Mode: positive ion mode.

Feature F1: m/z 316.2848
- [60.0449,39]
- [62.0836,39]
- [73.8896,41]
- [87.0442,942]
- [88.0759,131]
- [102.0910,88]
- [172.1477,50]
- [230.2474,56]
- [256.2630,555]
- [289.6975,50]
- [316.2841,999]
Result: [M+H]+ of C18H37NO3; a weak lead is 2-[dodecyl(2-hydroxyethyl)amino]ethyl acetate, CCCCCCCCCCCCN(CCO)CCOC(C)=O or something close to it. Confidence 0.51. tR 5.4 min.
Peaks: 60.0449 = C2H6NO+ | 87.0442 = C4H7O2+ | 88.0759 = C4H10NO+ | 102.0910 = C5H12NO+ | 230.2474 = C14H32NO+ loss of C4H6O2 | 256.2630 = C16H34NO+ loss of C2H4O2 | 316.2841 = precursor
Ranked candidates for C18H37NO3 [M+H]+: 2-[dodecyl(2-hydroxyethyl)amino]ethyl acetate, CCCCCCCCCCCCN(CCO)CCOC(C)=O, p=0.35 | something else, p=0.65

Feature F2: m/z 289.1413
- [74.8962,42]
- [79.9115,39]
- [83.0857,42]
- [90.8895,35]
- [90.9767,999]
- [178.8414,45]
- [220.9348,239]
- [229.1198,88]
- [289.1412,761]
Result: Tentative composition C15H22NaO4+. This scan alone may not settle the call. Much of the strong signal is not assigned to this ion. tR 4.2 min.

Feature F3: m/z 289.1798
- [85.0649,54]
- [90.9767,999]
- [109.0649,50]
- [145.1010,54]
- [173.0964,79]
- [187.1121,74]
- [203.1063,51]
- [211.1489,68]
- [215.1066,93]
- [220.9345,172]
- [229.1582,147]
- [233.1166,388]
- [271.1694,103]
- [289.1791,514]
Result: Tentative composition C18H25O3+. Much of the strong signal is not assigned to this ion. tR 3.6 min.

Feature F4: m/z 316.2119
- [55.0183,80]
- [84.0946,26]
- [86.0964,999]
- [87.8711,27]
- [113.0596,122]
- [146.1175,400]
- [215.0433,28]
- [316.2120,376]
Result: C16H30NO5+; most likely C16H29NO5 as [M+H]+. No structure assigned. This scan alone may not settle the call. Confidence 0.84. tR 3.0 min.
Peaks: 55.0183 = C3H3O+ | 86.0964 = C5H12N+ | 113.0596 = C6H9O2+ | 146.1175 = C7H16NO2+ | 316.2120 = precursor
Ranked candidates for C16H29NO5 [M+H]+: CC(C)CC(NC(=O)CCCCCCCCC(=O)O)C(=O)O (in silico), p=0.08 | CCC(C)C(NC(=O)CCCCCCCCC(=O)O)C(=O)O (in silico), p=0.04 | something else, p=0.88

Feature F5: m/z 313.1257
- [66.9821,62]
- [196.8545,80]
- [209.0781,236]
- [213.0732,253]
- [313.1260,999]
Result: C13H22NaO7+; most likely C13H22O7 as [M+Na]+. No structure assigned. Confidence 0.77. tR 3.7 min.
Peaks: 209.0781 = C9H14NaO4+ | 213.0732 = C8H14NaO5+ | 313.1260 = precursor
Ranked candidates for C13H22O7 [M+Na]+: COC(=O)CC(C)OC(=O)CC(C)OC(=O)CC(C)O, p=0.36 | something else, p=0.64

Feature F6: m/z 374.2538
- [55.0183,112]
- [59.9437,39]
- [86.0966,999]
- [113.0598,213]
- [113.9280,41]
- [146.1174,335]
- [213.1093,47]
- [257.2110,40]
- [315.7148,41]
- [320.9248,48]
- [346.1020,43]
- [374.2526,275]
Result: C19H36NO6+; most likely C19H35NO6 as [M+H]+. No structure assigned. This scan alone may not settle the call. Confidence 0.87. tR 3.6 min.
Peaks: 55.0183 = C3H3O+ | 86.0966 = C5H12N+ | 113.0598 = C6H9O2+ | 146.1174 = C7H16NO2+ | 257.2110 = C15H29O3+ | 374.2526 = precursor

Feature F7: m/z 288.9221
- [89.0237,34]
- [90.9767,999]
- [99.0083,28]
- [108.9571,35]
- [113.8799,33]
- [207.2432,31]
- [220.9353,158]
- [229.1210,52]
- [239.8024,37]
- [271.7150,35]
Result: Likely inorganic or metal-containing ion. Confidence 0.80. tR 4.2 min.

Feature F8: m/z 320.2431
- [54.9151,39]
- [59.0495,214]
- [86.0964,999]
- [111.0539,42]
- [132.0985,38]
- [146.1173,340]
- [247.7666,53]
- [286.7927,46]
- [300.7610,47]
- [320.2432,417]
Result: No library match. Formula candidates: C16H34NO5+, score 0.77. By mass alone: 146.1173 C7H16NO2+, 86.0964 C5H12N+, 59.0495 C3H7O+. Possible markers: 86.0964 (leucine or isoleucine immonium). tR 2.4 min.

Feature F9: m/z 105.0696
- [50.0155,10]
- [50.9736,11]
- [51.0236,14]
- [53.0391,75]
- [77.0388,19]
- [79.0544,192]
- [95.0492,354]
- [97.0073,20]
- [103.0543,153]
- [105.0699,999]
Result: Ion formula C8H9+; adduct and structure open. tR 4.4 min.

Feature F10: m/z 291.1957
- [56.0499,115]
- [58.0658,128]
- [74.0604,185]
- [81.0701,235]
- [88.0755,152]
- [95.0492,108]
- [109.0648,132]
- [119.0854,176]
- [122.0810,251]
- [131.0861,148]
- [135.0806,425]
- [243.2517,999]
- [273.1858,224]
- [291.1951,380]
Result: Tentative composition C18H27O3+. Confidence 0.53. tR 5.1 min.
Peaks: 81.0701 = C6H9+ | 95.0492 = C6H7O+ | 109.0648 = C7H9O+ | 119.0854 = C9H11+ | 131.0861 = C10H11+ | 135.0806 = C9H11O+ | 273.1858 = C18H25O2+ loss of H2O | 291.1951 = precursor

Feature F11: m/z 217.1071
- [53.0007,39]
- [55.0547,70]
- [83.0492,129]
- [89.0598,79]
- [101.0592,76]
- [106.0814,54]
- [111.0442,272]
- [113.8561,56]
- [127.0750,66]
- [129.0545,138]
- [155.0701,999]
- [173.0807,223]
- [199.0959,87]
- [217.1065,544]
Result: [M+H]+ of C10H16O5; best candidate, uncertain: Lactone G (AA-DEG), O=C1CCCCC(=O)OCCOCCO1. Confidence 0.61. tR 2.8 min.
Peaks: 55.0547 = C4H7+ | 83.0492 = C5H7O+ | 89.0598 = C4H9O2+ | 101.0592 = C5H9O2+ | 111.0442 = C6H7O2+ | 127.0750 = C7H11O2+ loss of C3H6O3 | 129.0545 = C6H9O3+ loss of C4H8O2 | 155.0701 = C8H11O3+ loss of C2H6O2 | 173.0807 = C8H13O4+ loss of C2H4O | 199.0959 = C10H15O4+ loss of H2O | 217.1065 = precursor
Ranked candidates for C10H16O5 [M+H]+: Lactone G (AA-DEG), O=C1CCCCC(=O)OCCOCCO1, p=0.61 | something else, p=0.39

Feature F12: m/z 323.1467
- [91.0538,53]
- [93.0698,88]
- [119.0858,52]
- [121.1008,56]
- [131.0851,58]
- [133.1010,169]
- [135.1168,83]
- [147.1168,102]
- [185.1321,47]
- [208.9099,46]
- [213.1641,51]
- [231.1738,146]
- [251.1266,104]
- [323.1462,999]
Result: Tentative composition C15H24NaO6+. This scan alone may not settle the call. Confidence 0.76. tR 5.2 min.
Peaks: 91.0538 = C7H7+ | 93.0698 = C7H9+ | 119.0858 = C9H11+ | 121.1008 = C9H13+ | 131.0851 = C10H11+ | 133.1010 = C10H13+ | 135.1168 = C10H15+ | 147.1168 = C11H15+ | 185.1321 = C14H17+ | 323.1462 = precursor

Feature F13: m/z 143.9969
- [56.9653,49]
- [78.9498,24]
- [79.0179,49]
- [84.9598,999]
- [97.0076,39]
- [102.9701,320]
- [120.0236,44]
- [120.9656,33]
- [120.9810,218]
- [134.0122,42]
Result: Likely inorganic or metal-containing ion. Confidence 0.80. tR 3.5 min.

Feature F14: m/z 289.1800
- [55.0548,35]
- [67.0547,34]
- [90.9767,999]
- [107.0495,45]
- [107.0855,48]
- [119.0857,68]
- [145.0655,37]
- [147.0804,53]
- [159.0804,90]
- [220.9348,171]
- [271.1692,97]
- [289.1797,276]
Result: Ion formula C18H25O3+; adduct and structure open. This scan alone may not settle the call. Much of the strong signal is not assigned to this ion. tR 4.9 min.

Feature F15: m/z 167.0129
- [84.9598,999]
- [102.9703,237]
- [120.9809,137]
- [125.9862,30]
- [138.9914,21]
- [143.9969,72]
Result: Likely inorganic or metal-containing ion. Confidence 0.80. tR 4.9 min.

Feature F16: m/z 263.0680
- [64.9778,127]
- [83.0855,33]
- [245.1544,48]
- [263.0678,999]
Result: Tentative composition C15H12NaO3+. Another ion of the same compound would help confirm this. tR 5.2 min.

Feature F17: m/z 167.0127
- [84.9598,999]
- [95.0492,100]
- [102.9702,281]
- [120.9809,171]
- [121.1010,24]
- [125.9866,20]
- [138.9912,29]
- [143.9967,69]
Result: Likely inorganic or metal-containing ion. Confidence 0.80. tR 5.5 min.

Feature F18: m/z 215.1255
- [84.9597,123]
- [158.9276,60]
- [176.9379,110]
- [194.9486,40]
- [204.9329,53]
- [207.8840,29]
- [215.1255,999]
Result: Likely inorganic or metal-containing ion. Confidence 0.80. tR 1.8 min.

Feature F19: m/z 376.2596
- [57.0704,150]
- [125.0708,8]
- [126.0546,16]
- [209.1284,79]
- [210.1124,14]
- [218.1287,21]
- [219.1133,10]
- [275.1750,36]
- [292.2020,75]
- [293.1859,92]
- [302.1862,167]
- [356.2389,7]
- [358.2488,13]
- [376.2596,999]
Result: [M+H]+ of C21H33N3O3, probably CC(C)(C)C(=O)Nc1cc(NC(=O)C(C)(C)C)cc(NC(=O)C(C)(C)C)c1. Confidence 0.74. tR 5.3 min.
Peaks: 57.0704 = C4H9+ (*C(C)(C)C) | 125.0708 = C6H9N2O+ | 126.0546 = C6H8NO2+ | 209.1284 = C11H17N2O2+ | 210.1124 = C11H16NO3+ | 218.1287 = C12H16N3O+ | 219.1133 = C12H15N2O2+ | 275.1750 = C16H23N2O2+ (*c1cc(NC(=O)C(C)(C)C)cc(NC(=O)C(C)(C)C)c1) | 292.2020 = C16H26N3O2+ (*Nc1cc(NC(=O)C(C)(C)C)cc(NC(=O)C(C)(C)C)c1) | 293.1859 = C16H25N2O3+ loss of C5H9N | 302.1862 = C17H24N3O2+ loss of C4H10O | 358.2488 = C21H32N3O2+ loss of H2O | 376.2596 = precursor
Ranked candidates for C21H33N3O3 [M+H]+: CC(C)(C)C(=O)Nc1cc(NC(=O)C(C)(C)C)cc(NC(=O)C(C)(C)C)c1, p=0.74 | something else, p=0.26

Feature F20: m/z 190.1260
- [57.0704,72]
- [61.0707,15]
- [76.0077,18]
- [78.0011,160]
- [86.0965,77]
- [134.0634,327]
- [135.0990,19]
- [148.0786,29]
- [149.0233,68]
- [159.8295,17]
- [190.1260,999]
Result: C9H20NOS+; most likely C9H19NOS as [M+H]+. No structure assigned. Confidence 0.87. tR 4.1 min.
Peaks: 57.0704 = C4H9+ | 78.0011 = CH4NOS+ | 86.0965 = C5H12N+ | 134.0634 = C5H12NOS+ loss of C4H8 | 148.0786 = C6H14NOS+ loss of C3H6 | 190.1260 = precursor

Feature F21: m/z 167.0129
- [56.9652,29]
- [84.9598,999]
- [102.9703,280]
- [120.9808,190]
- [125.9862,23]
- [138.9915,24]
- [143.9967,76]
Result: Likely inorganic or metal-containing ion. Confidence 0.80. tR 4.5 min.

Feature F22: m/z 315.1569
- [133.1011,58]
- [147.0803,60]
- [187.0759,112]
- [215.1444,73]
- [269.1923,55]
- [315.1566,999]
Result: Tentative composition C17H24NaO4+. Confidence 0.84. tR 4.7 min.
Peaks: 133.1011 = C10H13+ | 147.0803 = C10H11O+ | 187.0759 = C12H11O2+ | 315.1566 = precursor
Ranked candidates for C17H24O4 [M+Na]+: CC(=O)OC1c2c(C)coc2CC2(O)CCCC(C)C12C, p=0.08 | CC(=O)OC1c2c(C)coc2CC2C(O)CCC(C)C12C, p=0.05 | something else, p=0.87

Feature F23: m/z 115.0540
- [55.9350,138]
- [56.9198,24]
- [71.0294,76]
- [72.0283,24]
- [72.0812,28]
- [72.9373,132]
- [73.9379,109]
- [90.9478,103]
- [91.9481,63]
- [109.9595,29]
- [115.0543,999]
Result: Likely inorganic or metal-containing ion. This scan alone may not settle the call. Confidence 0.78. tR 4.4 min.

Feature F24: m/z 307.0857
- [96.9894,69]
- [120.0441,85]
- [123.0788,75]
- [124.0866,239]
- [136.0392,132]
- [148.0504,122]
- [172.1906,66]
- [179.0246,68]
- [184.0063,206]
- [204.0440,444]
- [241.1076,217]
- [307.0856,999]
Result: [M+H]+ of C13H14N4O3S, probably Cc1cc(C)nc(NS(=O)(=O)c2ccc(NC=O)cc2)n1. Confidence 0.71. tR 2.4 min.
Peaks: 120.0441 = C7H6NO+ (*c1ccc(NC=O)cc1) | 123.0788 = C6H9N3+• | 124.0866 = C6H10N3+ (*Nc1nc(C)cc(C)n1) | 136.0392 = C7H6NO2+ | 148.0504 = C7H6N3O+ | 184.0063 = C7H6NO3S+ (*S(=O)(=O)c1ccc(NC=O)cc1) | 204.0440 = C6H10N3O3S+ | 241.1076 = C13H13N4O+ loss of H2O2S | 307.0856 = precursor
Ranked candidates for C13H14N4O3S [M+H]+: Cc1cc(C)nc(NS(=O)(=O)c2ccc(NC=O)cc2)n1, p=0.71 | something else, p=0.29

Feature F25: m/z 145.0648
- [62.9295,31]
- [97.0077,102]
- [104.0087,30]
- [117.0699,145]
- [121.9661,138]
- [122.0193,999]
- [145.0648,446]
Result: Tentative composition C10H9O+. Another ion of the same compound would help confirm this. Much of the strong signal is not assigned to this ion. tR 4.4 min.

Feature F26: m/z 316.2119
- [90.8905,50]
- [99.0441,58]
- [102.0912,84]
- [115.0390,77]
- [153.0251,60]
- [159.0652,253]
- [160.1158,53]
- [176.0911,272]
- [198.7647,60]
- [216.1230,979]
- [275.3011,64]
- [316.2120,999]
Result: [M+H]+ of C16H29NO5; best candidate, uncertain: COC(=O)CCC(=O)OCCN1C(C)(C)CC(O)CC1(C)C. Confidence 0.63. tR 1.4 min.
Peaks: 99.0441 = C5H7O2+ | 102.0912 = C5H12NO+ | 115.0390 = C5H7O3+ | 159.0652 = C7H11O4+ | 176.0911 = C7H14NO4+ | 216.1230 = C10H18NO4+ | 316.2120 = precursor
Ranked candidates for C16H29NO5 [M+H]+: COC(=O)CCC(=O)OCCN1C(C)(C)CC(O)CC1(C)C, p=0.63 | C=C(CC(=O)OC)OOCCN1C(C)(C)CC(O)CC1(C)C, p=0.06 | COC(=O)CCC(=O)OCCN1C(C)(C)CCC(O)C1(C)C, p=0.03 | something else, p=0.28

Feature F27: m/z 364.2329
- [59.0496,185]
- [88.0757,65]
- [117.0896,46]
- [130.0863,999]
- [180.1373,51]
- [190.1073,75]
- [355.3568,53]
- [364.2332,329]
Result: Tentative composition C17H34NO7+. Another ion of the same compound would help confirm this. Confidence 0.58. tR 2.4 min.
Peaks: 59.0496 = C3H7O+ | 88.0757 = C4H10NO+ | 130.0863 = C6H12NO2+ | 190.1073 = C8H16NO4+ | 364.2332 = precursor

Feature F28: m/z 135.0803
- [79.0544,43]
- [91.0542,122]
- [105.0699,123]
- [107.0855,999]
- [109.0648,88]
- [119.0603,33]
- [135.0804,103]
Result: C9H11O+; most likely C9H10O as [M+H]+. No structure assigned. Confidence 0.88. tR 5.5 min.
Peaks: 79.0544 = C6H7+ loss of C3H4O | 91.0542 = C7H7+ loss of C2H4O | 105.0699 = C8H9+ loss of CH2O | 107.0855 = C8H11+ loss of CO | 109.0648 = C7H9O+ loss of C2H2 | 135.0804 = precursor
Ranked candidates for C9H10O [M+H]+: 3,4-Dimethylbenzaldehyde, Cc1ccc(C=O)cc1C, p=0.15 | 2,4-Dimethylbenzaldehyde, Cc1ccc(C=O)c(C)c1, p=0.07 | 3,5-Dimethylbenzaldehyde, Cc1cc(C)cc(C=O)c1, p=0.04 | something else, p=0.74

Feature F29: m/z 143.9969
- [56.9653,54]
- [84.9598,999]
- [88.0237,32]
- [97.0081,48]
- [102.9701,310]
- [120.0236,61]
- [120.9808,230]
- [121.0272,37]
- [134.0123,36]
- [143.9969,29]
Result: Likely inorganic or metal-containing ion. Confidence 0.80. tR 3.9 min.

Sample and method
Source given for the study: environmental samples
Instrument: Q Exactive
This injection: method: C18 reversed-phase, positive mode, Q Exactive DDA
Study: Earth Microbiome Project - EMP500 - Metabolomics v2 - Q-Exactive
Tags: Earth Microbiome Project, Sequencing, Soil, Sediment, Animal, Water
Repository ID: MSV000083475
